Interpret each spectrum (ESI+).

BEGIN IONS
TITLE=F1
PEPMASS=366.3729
54.9903 9
90.0778 7
113.9428 7
115.9068 9
125.8423 8
263.0183 8
277.3080 8
284.2945 76 C18H38NO+
353.0251 9
366.3730 999 C24H48NO+ precursor
END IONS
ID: Ion formula probably C24H48NO+. Estimated probability 0.51. Eluted at 1176 s. Energy setting: 21.
Chance of each structure for C24H47NO [M+H]+: N-cyclohexyloctadecanamide, CCCCCCCCCCCCCCCCCC(=O)NC1CCCCC1 (0.12); none of these (0.88)

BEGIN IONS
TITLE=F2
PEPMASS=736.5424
96.9606 27
276.9819 30
495.2670 36 C35H36NaO+
551.3281 68 C39H44NaO+
553.3267 30
607.3905 100 C43H52NaO+
663.4517 142 C47H60NaO+
681.4349 25
736.5423 999 C51H71NNaO+ precursor
END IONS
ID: Ion formula probably C51H71NNaO+. A better scan would help confirm this. Estimated probability 0.72. Eluted at 1176 s. Energy setting: 21.

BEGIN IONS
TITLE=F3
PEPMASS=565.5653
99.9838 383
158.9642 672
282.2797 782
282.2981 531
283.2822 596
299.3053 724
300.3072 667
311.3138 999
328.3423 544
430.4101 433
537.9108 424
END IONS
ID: The ion is C36H73N2O2+. A better scan would help confirm this. Some main peaks are unassigned, so the spectrum may be mixed. Eluted at 1177 s. Energy setting: 21.

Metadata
Organism or sample type: Homo sapiens; human cytomegalovirus
Mass spectrometer: Thermo Orbitrap Exploris 240
This injection: material: cultured primary fibroblast cells; method: positive mode, reversed phase C18; treatment: HCMV infection with vehicle (water); strain: primary human foreskin fibroblasts (HFF); time: 72 hours post infection; dna synthesis inhibtor: H20 Time
Data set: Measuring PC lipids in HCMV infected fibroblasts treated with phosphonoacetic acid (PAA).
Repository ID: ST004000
